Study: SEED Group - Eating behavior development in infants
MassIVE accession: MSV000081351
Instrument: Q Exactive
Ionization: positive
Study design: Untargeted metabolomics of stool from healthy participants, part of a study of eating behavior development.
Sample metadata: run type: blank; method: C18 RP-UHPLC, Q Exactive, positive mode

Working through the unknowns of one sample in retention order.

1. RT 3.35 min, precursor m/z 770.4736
(59.0496,923) [C3H7O+], (73.0650,247), (87.0442,9038) [C4H7O2+],
(88.0475,253), (89.0598,10000) [C4H9O2+], (90.0631,428),
(103.0390,605) [C4H7O3+], (103.0754,971) [C5H11O2+], (107.0702,264),
(113.0597,436) [C6H9O2+], (131.0704,2465) [C6H11O3+], (133.0860,5952),
(134.0891,334), (147.1015,264), (175.0965,1490) [C8H15O4+],
(177.1123,1356), (219.1227,371), (447.3474,488)
-> Tentative composition C33H72NO18+.

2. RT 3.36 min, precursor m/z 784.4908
(73.0651,246), (87.0441,2086) [C4H7O2+], (89.0597,10000) [C4H9O2+],
(117.0910,225), (131.0704,547) [C6H11O3+], (133.0859,5234),
(175.0964,291), (177.1121,1335)
-> Likely HO-PEG17-OH, OCCOCCOCCOCCOCCOCCOCCOCCOCCOCCOCCOCCOCCOCCOCCOCCOCCO (C34H70O18, [M+NH4]+).
Structure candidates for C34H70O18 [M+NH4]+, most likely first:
HO-PEG17-OH, OCCOCCOCCOCCOCCOCCOCCOCCOCCOCCOCCOCCOCCOCCOCCOCCOCCO: 0.87
other: 0.13

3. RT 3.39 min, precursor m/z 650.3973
(59.0496,307), (71.0495,2196) [C4H7O+], (73.0287,2961) [C3H5O2+],
(73.0651,453) [C4H9O+], (87.0442,8750) [C4H7O2+], (89.0598,10000) [C4H9O2+],
(90.0630,243), (103.0390,732) [C4H7O3+], (103.0752,223),
(107.0702,229), (113.0596,438) [C6H9O2+], (115.0755,636) [C6H11O2+],
(117.0912,322), (131.0704,886) [C6H11O3+], (133.0860,5864),
(175.0966,417) [C8H15O4+], (177.1123,1381), (447.3473,399)
-> Ion C28H60NO15+, likely [M+NH4]+ of C28H56O15; structure open.
Structure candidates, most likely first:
COC(=O)CCOCCOCCOCCOCCOCCOCCOCCOCCOCCOCCOCCOCCO as [M+NH4]+: 0.24
CC(=O)OCCOCCOCCOCCOCCOCCOCCOCCOCCOCCOCCOCCOCCO as [M+NH4]+: 0.09
NOCCOCCOCCOCCOCCOCCOCCOCCOCCOCCOCCOCCOCCOCCO as [M+H]+: 0.07
O=CCOCCOCCOCCOCCOCCOCCOCCOCCOCCOCCOCCOCCOCCO as [M+NH4]+ (in silico): 0.03
other: 0.57

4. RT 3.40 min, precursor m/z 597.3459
(87.0440,2976) [C4H7O2+], (89.0598,9300) [C4H9O2+], (111.0417,3383) [C4H8NaO2+],
(127.0369,2467) [C4H8NaO3+], (133.0859,4032), (155.0683,3775) [C6H12NaO3+],
(171.0326,3095), (171.0629,2304) [C6H12NaO4+], (184.0404,3993),
(193.0445,1846), (199.0937,3610) [C8H16NaO4+], (243.1205,2794) [C10H20NaO5+],
(271.1528,2230), (287.1461,3480) [C12H24NaO6+], (375.1961,2115),
(463.2473,2034), (507.2783,10000) [C22H44NaO11+ (loss of C4H10O2)], (537.2892,5935) [C23H46NaO12+ (loss of C3H8O)]
-> Ion C26H54NaO13+, likely [M+Na]+ of C26H54O13; structure open. This ion alone may not settle the call.

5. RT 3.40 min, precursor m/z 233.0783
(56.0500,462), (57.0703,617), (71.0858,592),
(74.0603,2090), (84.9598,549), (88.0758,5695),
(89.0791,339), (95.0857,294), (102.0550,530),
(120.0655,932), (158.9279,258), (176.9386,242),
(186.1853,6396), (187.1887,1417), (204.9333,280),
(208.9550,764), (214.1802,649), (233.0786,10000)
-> Tentative composition C11H14NaO4+. A better scan would help confirm this.

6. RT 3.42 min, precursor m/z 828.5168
(73.0650,281), (87.0441,2175) [C4H7O2+], (89.0597,10000) [C4H9O2+],
(117.0909,252), (131.0703,479) [C6H11O3+], (133.0859,5410),
(175.0965,286), (177.1122,1241), (447.3468,218)
-> Likely OCCOCCOCCOCCOCCOCCOCCOCCOCCOCCOCCOCCOCCOCCOCCOCCOCCOCCO (C36H74O19, [M+NH4]+). Class: Organooxygen compounds.
Structure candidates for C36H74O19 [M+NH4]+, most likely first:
OCCOCCOCCOCCOCCOCCOCCOCCOCCOCCOCCOCCOCCOCCOCCOCCOCCOCCO: 0.70
other: 0.30

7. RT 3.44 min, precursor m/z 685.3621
(73.0285,147) [C3H5O2+], (79.0543,573) [C6H7+], (81.0339,163) [C5H5O+],
(81.0699,226) [C6H9+], (83.0494,180) [C5H7O+], (87.0441,502) [C4H7O2+],
(89.0597,1063) [C4H9O2+], (105.0700,184) [C8H9+], (107.0854,606) [C8H11+],
(133.0860,679), (193.0651,569) [C14H9O+], (202.1074,236),
(526.6524,149), (604.3309,455), (604.8358,286),
(605.3274,238), (605.8298,206), (685.3620,10000) [precursor]
-> Ion C29H58NaO16+, likely [M+Na]+ of C29H58O16; structure open. Class: Carboxylic acids and derivatives. This ion alone may not settle the call.

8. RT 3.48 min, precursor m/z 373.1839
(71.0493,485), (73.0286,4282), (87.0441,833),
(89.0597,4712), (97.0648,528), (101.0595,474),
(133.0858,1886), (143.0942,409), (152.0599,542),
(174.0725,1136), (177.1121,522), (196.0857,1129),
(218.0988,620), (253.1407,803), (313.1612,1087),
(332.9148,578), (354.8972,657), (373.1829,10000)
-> By mass alone: 101.0595 C5H9O2+, 97.0648 C6H9O+, 89.0597 C4H9O2+, 87.0441 C4H7O2+, 73.0286 C3H5O2+, 71.0493 C4H7O+.

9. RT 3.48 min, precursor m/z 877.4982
(79.0540,1003) [C6H7+], (81.0336,1853) [C5H5O+], (81.0703,557) [C6H9+],
(83.0491,479) [C5H7O+], (89.0597,1543) [C4H9O2+], (91.0541,322) [C7H7+],
(95.0490,403) [C6H7O+], (95.0855,394) [C7H11+], (96.0546,320),
(97.0644,473) [C6H9O+], (105.0701,344) [C8H9+], (131.0856,505) [C10H11+],
(133.0857,384), (147.1164,354) [C11H15+], (245.1514,325),
(540.3459,348), (581.4229,402), (877.4985,10000) [precursor]
-> [M+Na]+ of C38H78O20; best candidate, uncertain: OCCOCCOCCOCCOCCOCCOCCOCCOCCOCCOCCOCCOCCOCCOCCOCCOCCOCCOCCO. Class: Organooxygen compounds. This ion alone may not settle the call.

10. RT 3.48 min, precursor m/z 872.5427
(73.0650,344), (87.0441,2457) [C4H7O2+], (89.0597,10000) [C4H9O2+],
(107.0703,214), (117.0910,271), (131.0703,644) [C6H11O3+],
(133.0859,5601), (175.0965,345), (177.1121,1262),
(447.3468,372)
-> Likely OCCOCCOCCOCCOCCOCCOCCOCCOCCOCCOCCOCCOCCOCCOCCOCCOCCOCCOCCO (C38H78O20, [M+NH4]+).
Structure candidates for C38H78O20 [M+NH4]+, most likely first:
OCCOCCOCCOCCOCCOCCOCCOCCOCCOCCOCCOCCOCCOCCOCCOCCOCCOCCOCCO: 0.73
other: 0.27

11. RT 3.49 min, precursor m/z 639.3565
(59.0496,140), (73.0288,461) [C3H5O2+], (79.0546,298) [C6H7+],
(87.0442,3044) [C4H7O2+], (88.0476,409), (89.0597,5049) [C4H9O2+],
(90.0631,484), (91.0642,170), (107.0853,146),
(113.0597,375) [C6H9O2+], (131.0702,626) [C6H11O3+], (133.0860,2542),
(134.0895,475), (175.0969,176), (177.1126,679),
(213.1638,194), (447.3482,190), (639.3572,10000) [precursor]
-> Ion C28H56NaO14+, likely [M+Na]+ of C28H56O14; structure open. This ion alone may not settle the call.

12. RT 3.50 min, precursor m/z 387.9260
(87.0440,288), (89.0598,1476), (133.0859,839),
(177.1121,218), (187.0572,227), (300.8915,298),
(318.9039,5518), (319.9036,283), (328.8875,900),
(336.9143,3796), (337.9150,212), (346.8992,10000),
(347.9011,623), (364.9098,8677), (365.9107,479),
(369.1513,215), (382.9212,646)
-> Reads as inorganic or metal-containing ion.

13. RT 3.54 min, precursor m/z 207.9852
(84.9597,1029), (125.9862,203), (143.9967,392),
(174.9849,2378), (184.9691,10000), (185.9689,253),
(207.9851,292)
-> Reads as inorganic or metal-containing ion.

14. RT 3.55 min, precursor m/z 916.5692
(73.0287,248), (73.0649,376), (81.0336,407) [C5H5O+],
(87.0441,3027) [C4H7O2+], (89.0597,10000) [C4H9O2+], (95.0488,269),
(103.0387,369), (117.0907,254), (131.0701,745) [C6H11O3+],
(133.0858,5244), (175.0965,463) [C8H15O4+], (177.1120,1294),
(447.3470,427) [C28H47O4+]
-> Likely OCCOCCOCCOCCOCCOCCOCCOCCOCCOCCOCCOCCOCCOCCOCCOCCOCCOCCOCCOCCO (C40H82O21, [M+NH4]+).
Structure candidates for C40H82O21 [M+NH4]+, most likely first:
OCCOCCOCCOCCOCCOCCOCCOCCOCCOCCOCCOCCOCCOCCOCCOCCOCCOCCOCCOCCO: 0.77
other: 0.23

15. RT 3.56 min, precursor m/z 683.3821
(67.0546,225) [C5H7+], (73.0284,267) [C3H5O2+], (73.0651,301) [C4H9O+],
(79.0541,380) [C6H7+], (81.0337,464) [C5H5O+], (87.0441,3840) [C4H7O2+],
(88.0475,657), (89.0597,5571) [C4H9O2+], (90.0631,751),
(91.0543,238) [C7H7+], (93.0699,217), (131.0702,790) [C6H11O3+],
(133.0860,2598), (134.0893,547), (175.0958,407) [C8H15O4+],
(177.1126,815), (447.3475,506) [C28H47O4+], (683.3832,10000) [precursor]
-> Ion C30H60NaO15+, likely [M+Na]+ of C30H60O15; structure open. This ion alone may not settle the call.

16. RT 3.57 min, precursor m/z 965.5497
(79.0543,894) [C6H7+], (81.0338,4094) [C5H5O+], (83.0493,823) [C5H7O+],
(87.0442,905) [C4H7O2+], (89.0599,3911) [C4H9O2+], (91.0543,1641) [C7H7+],
(95.0855,843) [C7H11+], (105.0699,703) [C8H9+], (131.0853,1236) [C10H11+],
(131.9226,754), (133.0859,1488), (180.8598,757),
(338.7949,671), (464.7560,787), (546.7405,814),
(718.9156,948), (965.5493,10000) [precursor]
-> Tentative composition C44H85O22+. This ion alone may not settle the call.

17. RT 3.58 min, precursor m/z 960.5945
(73.0650,333), (87.0441,2700) [C4H7O2+], (89.0597,10000) [C4H9O2+],
(107.0702,213), (117.0909,299), (131.0703,595) [C6H11O3+],
(133.0858,5254), (175.0964,316), (177.1120,1127),
(447.3470,363)
-> Likely OCCOCCOCCOCCOCCOCCOCCOCCOCCOCCOCCOCCOCCOCCOCCOCCOCCOCCOCCOCCOCCO (C42H86O22, [M+NH4]+).
Structure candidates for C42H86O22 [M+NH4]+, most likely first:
OCCOCCOCCOCCOCCOCCOCCOCCOCCOCCOCCOCCOCCOCCOCCOCCOCCOCCOCCOCCOCCO: 0.77
other: 0.23

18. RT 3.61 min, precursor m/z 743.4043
(67.0546,565) [C5H7+], (79.0544,1387) [C6H7+], (81.0337,2042) [C5H5O+],
(81.0701,532) [C6H9+], (83.0493,1207) [C5H7O+], (87.0442,1633) [C4H7O2+],
(89.0597,7231) [C4H9O2+], (91.0544,1071) [C7H7+], (93.0701,482) [C7H9+],
(105.0698,1307) [C8H9+], (119.0851,510) [C9H11+], (131.0856,488) [C10H11+],
(133.0861,3308), (169.1221,2559) [C10H17O2+], (187.1326,6274) [C10H19O3+],
(188.1362,1122), (409.0494,445), (743.4038,10000) [precursor]
-> Ion C32H64NaO17+, likely [M+Na]+ of C32H64O17; structure open. This ion alone may not settle the call.

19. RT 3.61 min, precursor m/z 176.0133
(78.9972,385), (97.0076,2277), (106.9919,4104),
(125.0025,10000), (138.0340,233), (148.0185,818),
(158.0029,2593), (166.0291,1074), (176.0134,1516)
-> Probably not a sample metabolite as such: calcium adduct ion, CaC6H6N3O+. A better scan would help confirm this.

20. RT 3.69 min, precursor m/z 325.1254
(81.0702,1128) [C6H9+], (87.0442,735) [C4H7O2+], (89.0599,608) [C4H9O2+],
(95.0855,1036) [C7H11+], (123.0803,2390) [C8H11O+], (205.0839,1646) [C10H14NaO3+],
(216.9774,660), (232.9720,799), (265.1046,6279) [C12H18NaO5+ (loss of C2H4O2)],
(274.9097,699), (284.8940,1404), (284.9282,1361),
(296.9253,729), (301.0708,1044), (302.9035,1687),
(302.9381,641), (306.9100,680), (325.1255,10000) [precursor]
-> Tentative composition C14H22NaO7+.
Structure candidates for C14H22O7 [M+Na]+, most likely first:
(5,6-diacetyloxy-3,4-dimethyloxan-2-yl)methyl acetate, CC(=O)OCC1OC(OC(C)=O)C(OC(C)=O)C(C)C1C: 0.18
(3,4-diacetyloxy-5,6-dimethyloxan-2-yl)methyl acetate, CC(=O)OCC1OC(C)C(C)C(OC(C)=O)C1OC(C)=O: 0.11
(3,6-diacetyloxy-4,5-dimethyloxan-2-yl)methyl acetate, CC(=O)OCC1OC(OC(C)=O)C(C)C(C)C1OC(C)=O: 0.08
(3,5-diacetyloxy-4,6-dimethyloxan-2-yl)methyl acetate, CC(=O)OCC1OC(C)C(OC(C)=O)C(C)C1OC(C)=O: 0.05
CC(=O)OCC1OC(C(C)C)C(OC(C)=O)C1OC(C)=O: 0.04
other: 0.54

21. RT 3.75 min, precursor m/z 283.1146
(81.0698,163) [C6H9+], (84.9600,134), (89.0597,609) [C4H9O2+],
(95.0854,202) [C7H11+], (123.0803,334) [C8H11O+], (133.0857,195),
(141.0910,229) [C8H13O2+], (163.0730,325) [C8H12NaO2+], (163.1114,173) [C11H15O+],
(205.0910,426), (223.0941,2219) [C10H16NaO4+ (loss of C2H4O2)], (234.9517,149),
(235.9507,239), (236.9483,1456), (258.9671,146),
(259.9646,1152), (260.9324,153), (283.1149,10000) [precursor]
-> Ion C12H20NaO6+, likely [M+Na]+ of C12H20O6; structure open. A better scan would help confirm this.

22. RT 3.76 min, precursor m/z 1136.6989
(73.0652,206), (81.0336,243), (87.0441,3281) [C4H7O2+],
(89.0597,10000) [C4H9O2+], (117.0910,286), (131.0701,627) [C6H11O3+],
(133.0858,4866), (177.1122,786), (447.3462,497) [C28H47O4+]
-> [M+NH4]+ of C50H102O26; best candidate, uncertain: OCCOCCOCCOCCOCCOCCOCCOCCOCCOCCOCCOCCOCCOCCOCCOCCOCCOCCOCCOCCOCCOCCOCCOCCOCCO.
Structure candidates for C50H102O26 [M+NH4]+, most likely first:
OCCOCCOCCOCCOCCOCCOCCOCCOCCOCCOCCOCCOCCOCCOCCOCCOCCOCCOCCOCCOCCOCCOCCOCCOCCO: 0.67
other: 0.33

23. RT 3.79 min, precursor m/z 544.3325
(73.0286,239), (83.0856,663) [C6H11+], (87.0441,415) [C4H7O2+],
(89.0597,2473) [C4H9O2+], (99.0440,256), (111.0804,363),
(113.0596,236), (133.0859,1370), (157.0861,212),
(175.0963,213), (177.1120,368), (183.1015,565) [C10H15O3+],
(201.1120,10000) [C10H17O4+], (202.1154,430), (245.1382,2097) [C12H21O5+],
(289.1638,1060) [C14H25O6+], (333.1901,480), (509.2958,380)
-> [M+NH4]+ of C24H46O12; best candidate, uncertain: O=C(CCCCCCC(=O)OCCOCCOCCOCCO)OCCOCCOCCOCCO.
Structure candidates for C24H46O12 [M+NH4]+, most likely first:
O=C(CCCCCCC(=O)OCCOCCOCCOCCO)OCCOCCOCCOCCO: 0.62
other: 0.38

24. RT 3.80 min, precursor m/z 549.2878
(69.0338,118) [C4H5O+], (71.0494,146) [C4H7O+], (73.0287,181) [C3H5O2+],
(87.0441,427) [C4H7O2+], (89.0597,1897) [C4H9O2+], (103.0388,150) [C4H7O3+],
(133.0859,883), (166.0901,164), (177.1120,293),
(375.1976,172), (429.1449,110), (429.2471,149),
(489.2659,108) [C22H42NaO10+ (loss of C2H4O2)], (503.2826,162) [C23H44NaO10+ (loss of CH2O2)], (515.2764,167),
(521.2745,142), (521.6145,144), (549.2879,10000) [precursor]
-> [M+Na]+ of C24H46O12; best candidate, uncertain: O=C(CCCCCCC(=O)OCCOCCOCCOCCO)OCCOCCOCCOCCO. This ion alone may not settle the call.

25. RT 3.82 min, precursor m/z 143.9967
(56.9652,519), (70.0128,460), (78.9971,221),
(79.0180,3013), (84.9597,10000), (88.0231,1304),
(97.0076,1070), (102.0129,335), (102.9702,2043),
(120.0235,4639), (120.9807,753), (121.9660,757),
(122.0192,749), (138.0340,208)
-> Reads as inorganic or metal-containing ion. A better scan would help confirm this.
